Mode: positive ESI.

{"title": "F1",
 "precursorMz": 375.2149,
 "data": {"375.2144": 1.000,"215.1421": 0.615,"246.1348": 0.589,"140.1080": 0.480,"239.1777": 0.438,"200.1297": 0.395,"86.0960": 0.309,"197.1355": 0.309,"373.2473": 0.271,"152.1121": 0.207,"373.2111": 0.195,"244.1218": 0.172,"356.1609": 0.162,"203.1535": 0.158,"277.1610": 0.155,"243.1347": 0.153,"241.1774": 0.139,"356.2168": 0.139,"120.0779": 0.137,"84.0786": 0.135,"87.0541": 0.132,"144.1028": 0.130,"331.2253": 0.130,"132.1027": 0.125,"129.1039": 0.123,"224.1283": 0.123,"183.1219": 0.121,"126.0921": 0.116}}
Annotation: Ion formula probably C17H31N2O7+. A better scan would help confirm this. It comes off at 2.5 min.

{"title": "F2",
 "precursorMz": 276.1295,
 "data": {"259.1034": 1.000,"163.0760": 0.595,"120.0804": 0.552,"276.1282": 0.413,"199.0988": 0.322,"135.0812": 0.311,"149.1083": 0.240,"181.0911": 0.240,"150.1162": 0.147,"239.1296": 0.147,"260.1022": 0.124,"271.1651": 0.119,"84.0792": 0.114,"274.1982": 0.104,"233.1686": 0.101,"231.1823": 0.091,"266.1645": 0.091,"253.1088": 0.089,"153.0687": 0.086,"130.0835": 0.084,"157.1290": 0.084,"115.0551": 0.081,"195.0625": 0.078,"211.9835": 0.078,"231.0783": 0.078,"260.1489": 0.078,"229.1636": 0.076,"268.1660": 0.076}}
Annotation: Ion formula probably C12H22NO4S+. A better scan would help confirm this. It comes off at 2.4 min.

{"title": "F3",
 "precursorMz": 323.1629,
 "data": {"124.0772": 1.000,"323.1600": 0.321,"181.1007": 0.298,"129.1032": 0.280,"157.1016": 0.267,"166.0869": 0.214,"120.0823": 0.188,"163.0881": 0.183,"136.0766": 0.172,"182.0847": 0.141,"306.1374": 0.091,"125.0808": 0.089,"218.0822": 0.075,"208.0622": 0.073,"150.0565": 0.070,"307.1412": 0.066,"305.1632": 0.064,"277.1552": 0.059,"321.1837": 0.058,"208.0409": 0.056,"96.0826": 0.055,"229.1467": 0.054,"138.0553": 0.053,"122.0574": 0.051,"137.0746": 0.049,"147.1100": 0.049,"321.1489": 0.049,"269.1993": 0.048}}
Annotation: Ion formula probably C16H23N2O5+. It comes off at 2.5 min.

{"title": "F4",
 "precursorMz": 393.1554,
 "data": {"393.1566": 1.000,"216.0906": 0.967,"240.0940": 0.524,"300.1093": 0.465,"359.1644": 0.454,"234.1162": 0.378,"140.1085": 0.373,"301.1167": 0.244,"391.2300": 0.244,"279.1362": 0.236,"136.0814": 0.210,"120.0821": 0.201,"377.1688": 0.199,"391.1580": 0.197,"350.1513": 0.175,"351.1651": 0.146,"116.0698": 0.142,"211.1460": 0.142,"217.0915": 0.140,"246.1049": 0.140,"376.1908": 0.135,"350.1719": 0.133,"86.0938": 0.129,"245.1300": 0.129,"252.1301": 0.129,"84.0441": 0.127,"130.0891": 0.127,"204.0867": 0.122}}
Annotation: Tentatively COC(=O)NC(C(=O)OC)C(O)Cc1c(C)nc2n(C)c3nc[nH]c3c(=O)n12 (C16H20N6O6, [M+H]+). A better scan would help confirm this. It comes off at 2.4 min.
Chance of each structure for C16H20N6O6 [M+H]+: COC(=O)NC(C(=O)OC)C(O)Cc1c(C)nc2n(C)c3nc[nH]c3c(=O)n12 0.59 | something else 0.41

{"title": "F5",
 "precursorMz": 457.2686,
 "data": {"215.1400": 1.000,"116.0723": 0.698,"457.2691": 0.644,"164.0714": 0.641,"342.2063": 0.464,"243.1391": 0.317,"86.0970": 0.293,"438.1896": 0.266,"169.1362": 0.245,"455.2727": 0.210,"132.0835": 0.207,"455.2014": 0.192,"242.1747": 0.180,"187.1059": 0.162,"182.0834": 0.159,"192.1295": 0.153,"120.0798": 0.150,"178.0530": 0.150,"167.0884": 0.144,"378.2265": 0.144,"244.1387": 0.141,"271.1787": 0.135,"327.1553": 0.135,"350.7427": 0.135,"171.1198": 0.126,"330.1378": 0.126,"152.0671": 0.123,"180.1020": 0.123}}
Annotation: C21H37N4O7+; most likely C21H36N4O7 as [M+H]+. No structure assigned. A better scan would help confirm this. It comes off at 2.5 min.
Chance of each structure for C21H36N4O7 [M+H]+: CC(C)CC(NC(=O)C(N)CCC(=O)O)C(=O)NC(C(=O)N1CCCC1C(=O)O)C(C)C (in silico) 0.05 | CCC(C)C(NC(=O)C(N)CCC(=O)O)C(=O)NC(C(=O)N1CCCC1C(=O)O)C(C)C (in silico) 0.05 | something else 0.90

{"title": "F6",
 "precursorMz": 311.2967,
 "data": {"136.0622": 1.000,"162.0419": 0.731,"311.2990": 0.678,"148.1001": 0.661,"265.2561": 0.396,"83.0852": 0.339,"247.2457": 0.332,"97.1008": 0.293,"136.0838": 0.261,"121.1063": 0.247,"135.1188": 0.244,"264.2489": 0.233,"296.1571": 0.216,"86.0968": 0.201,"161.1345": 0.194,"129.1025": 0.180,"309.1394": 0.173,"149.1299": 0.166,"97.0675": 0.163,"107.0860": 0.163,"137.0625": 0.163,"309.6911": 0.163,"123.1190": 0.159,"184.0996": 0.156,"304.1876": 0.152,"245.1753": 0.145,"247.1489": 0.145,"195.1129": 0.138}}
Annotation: Neutral losses: C2H6O to 265.2561. By mass alone: 123.1190 C9H15+, 97.1008 C7H13+, 97.0675 C6H9O+, 86.0968 C5H12N+, 83.0852 C6H11+. Often a marker: 86.0968 (leucine or isoleucine immonium); isomers are possible. It comes off at 2.4 min.

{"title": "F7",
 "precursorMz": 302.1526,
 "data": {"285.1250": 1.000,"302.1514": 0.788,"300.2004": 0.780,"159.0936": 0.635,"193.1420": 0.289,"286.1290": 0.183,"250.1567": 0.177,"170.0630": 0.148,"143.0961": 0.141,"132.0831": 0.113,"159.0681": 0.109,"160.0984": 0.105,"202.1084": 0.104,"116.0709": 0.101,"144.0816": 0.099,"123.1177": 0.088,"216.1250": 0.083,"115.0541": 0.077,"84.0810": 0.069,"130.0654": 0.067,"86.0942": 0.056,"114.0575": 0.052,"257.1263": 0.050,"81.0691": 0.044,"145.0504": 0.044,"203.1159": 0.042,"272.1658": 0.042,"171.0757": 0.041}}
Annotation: [M+H]+ of C16H19N3O3; a weak lead is trp-pro, NC(Cc1c[nH]c2ccccc12)C(=O)N1CCCC1C(=O)O or something close to it. Class: Carboxylic acids and derivatives. It comes off at 2.4 min.
Chance of each structure for C16H19N3O3 [M+H]+: trp-pro, NC(Cc1c[nH]c2ccccc12)C(=O)N1CCCC1C(=O)O 0.52 | something else 0.48

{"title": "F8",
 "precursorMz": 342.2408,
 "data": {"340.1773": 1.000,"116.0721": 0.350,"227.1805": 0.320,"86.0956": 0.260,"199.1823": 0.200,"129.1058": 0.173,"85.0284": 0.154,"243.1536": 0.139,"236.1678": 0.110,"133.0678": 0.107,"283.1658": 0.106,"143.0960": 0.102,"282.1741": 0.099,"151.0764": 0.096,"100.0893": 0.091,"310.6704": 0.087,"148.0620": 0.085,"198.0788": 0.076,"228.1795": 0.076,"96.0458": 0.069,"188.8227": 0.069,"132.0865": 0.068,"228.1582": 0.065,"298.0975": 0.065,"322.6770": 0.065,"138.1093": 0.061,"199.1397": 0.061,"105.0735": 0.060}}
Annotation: Ion formula probably C17H32N3O4+. A better scan would help confirm this. It comes off at 2.4 min.

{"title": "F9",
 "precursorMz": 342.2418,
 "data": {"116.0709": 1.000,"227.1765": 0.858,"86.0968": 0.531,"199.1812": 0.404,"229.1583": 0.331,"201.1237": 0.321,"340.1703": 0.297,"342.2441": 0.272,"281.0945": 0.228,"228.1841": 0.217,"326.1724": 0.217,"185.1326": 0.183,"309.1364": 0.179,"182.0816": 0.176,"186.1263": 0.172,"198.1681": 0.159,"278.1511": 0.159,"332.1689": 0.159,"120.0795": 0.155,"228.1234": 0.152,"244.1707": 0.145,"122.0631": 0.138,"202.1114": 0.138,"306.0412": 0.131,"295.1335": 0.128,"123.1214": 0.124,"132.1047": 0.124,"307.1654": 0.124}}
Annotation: C17H32N3O4+; most likely C17H31N3O4 as [M+H]+. No structure assigned. A better scan would help confirm this. It comes off at 2.4 min.
Chance of each structure for C17H31N3O4 [M+H]+: Leu-Ile-Pro, CCC(C)C(NC(=O)C(N)CC(C)C)C(=O)N1CCCC1C(=O)O 0.15 | Ile-Ile-Pro, CCC(C)C(N)C(=O)NC(C(=O)N1CCCC1C(=O)O)C(C)CC 0.14 | Ile-Leu-Pro, CCC(C)C(N)C(=O)NC(CC(C)C)C(=O)N1CCCC1C(=O)O 0.12 | Leu-Leu-Pro, CC(C)CC(N)C(=O)NC(CC(C)C)C(=O)N1CCCC1C(=O)O 0.11 | something else 0.48

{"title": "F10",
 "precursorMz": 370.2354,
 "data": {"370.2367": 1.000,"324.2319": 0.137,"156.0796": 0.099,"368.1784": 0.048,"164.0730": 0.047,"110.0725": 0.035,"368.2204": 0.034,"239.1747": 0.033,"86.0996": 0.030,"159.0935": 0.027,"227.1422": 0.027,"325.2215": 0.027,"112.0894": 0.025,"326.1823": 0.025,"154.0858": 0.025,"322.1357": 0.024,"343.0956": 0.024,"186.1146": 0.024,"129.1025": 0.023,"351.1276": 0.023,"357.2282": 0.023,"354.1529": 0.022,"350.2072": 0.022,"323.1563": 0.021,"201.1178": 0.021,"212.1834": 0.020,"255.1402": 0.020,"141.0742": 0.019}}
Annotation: Ion formula probably C18H32N3O5+. A better scan would help confirm this. It comes off at 2.4 min.

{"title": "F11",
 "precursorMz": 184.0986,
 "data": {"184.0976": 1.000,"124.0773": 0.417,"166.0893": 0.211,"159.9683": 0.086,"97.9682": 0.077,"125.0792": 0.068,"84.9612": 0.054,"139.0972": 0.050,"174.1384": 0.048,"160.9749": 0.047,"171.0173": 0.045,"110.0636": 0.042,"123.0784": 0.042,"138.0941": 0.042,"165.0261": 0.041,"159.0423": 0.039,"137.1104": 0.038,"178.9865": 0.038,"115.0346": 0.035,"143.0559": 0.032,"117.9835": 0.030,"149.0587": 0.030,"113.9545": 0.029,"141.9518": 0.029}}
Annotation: Ion formula probably C9H14NO3+. Another ion of the same compound would help confirm this. It comes off at 2.5 min.

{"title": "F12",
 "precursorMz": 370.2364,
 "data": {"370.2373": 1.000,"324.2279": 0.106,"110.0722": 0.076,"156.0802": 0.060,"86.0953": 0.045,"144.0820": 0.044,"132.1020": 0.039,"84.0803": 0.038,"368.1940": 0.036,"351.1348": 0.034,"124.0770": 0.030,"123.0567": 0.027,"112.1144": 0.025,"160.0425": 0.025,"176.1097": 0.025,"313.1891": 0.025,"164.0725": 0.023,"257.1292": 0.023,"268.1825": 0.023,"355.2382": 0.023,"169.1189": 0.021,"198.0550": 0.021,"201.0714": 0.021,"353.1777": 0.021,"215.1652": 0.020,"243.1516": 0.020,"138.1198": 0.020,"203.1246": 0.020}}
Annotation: Ion formula probably C18H32N3O5+. A better scan would help confirm this. It comes off at 2.5 min.

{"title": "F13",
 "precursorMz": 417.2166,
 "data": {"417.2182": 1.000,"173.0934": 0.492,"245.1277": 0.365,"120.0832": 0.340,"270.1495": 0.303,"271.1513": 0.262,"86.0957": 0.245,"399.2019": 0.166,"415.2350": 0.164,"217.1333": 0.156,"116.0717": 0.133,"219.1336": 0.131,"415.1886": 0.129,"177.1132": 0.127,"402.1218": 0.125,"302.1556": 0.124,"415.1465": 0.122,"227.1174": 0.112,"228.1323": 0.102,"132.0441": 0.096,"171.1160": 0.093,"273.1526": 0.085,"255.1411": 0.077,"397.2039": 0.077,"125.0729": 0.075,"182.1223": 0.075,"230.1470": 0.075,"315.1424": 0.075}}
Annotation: Ion formula probably C21H29N4O5+. A better scan would help confirm this. It comes off at 2.4 min.
Chance of each structure for C21H28N4O5 [M+H]+: NC(Cc1ccccc1)C(=O)N1CCCC1C(=O)NCC(=O)N1CCCC1C(=O)O 0.24 | something else 0.76

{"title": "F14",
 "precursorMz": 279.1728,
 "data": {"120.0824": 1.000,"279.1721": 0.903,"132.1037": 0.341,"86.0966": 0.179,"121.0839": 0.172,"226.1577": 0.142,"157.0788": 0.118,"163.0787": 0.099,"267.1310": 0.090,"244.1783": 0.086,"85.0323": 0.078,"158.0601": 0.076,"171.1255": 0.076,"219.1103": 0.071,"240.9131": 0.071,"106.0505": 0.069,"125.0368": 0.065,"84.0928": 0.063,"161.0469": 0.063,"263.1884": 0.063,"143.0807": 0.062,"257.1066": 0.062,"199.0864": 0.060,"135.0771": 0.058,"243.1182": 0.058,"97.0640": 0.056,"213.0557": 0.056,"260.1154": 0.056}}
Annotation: C15H23N2O3+; most likely C15H22N2O3 as [M+H]+. No structure assigned. Class: Carboxylic acids and derivatives. It comes off at 2.4 min.

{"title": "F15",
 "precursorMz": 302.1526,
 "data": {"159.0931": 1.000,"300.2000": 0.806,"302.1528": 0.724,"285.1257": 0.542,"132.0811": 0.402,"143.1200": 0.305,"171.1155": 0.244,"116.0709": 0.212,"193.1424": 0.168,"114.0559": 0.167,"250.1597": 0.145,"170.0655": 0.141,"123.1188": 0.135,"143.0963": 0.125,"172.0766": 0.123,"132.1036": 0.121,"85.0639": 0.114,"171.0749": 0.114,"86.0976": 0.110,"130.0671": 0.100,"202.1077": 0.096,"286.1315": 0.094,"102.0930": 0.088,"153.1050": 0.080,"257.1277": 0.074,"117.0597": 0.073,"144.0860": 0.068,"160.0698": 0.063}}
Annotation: [M+H]+ of C16H19N3O3; probably trp-pro, NC(Cc1c[nH]c2ccccc12)C(=O)N1CCCC1C(=O)O or a near isomer. It comes off at 2.5 min.
Chance of each structure for C16H19N3O3 [M+H]+: trp-pro, NC(Cc1c[nH]c2ccccc12)C(=O)N1CCCC1C(=O)O 0.47 | NC(Cc1cc2ccccc2[nH]1)C(=O)N1CCCC1C(=O)O 0.04 | something else 0.49

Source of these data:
Organism or sample type: Mus musculus
Instrument: maXis
Preparation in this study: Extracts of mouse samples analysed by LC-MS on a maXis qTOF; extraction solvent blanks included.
Model: MUP-uPA
Genotype: Cd8a knockout
Project: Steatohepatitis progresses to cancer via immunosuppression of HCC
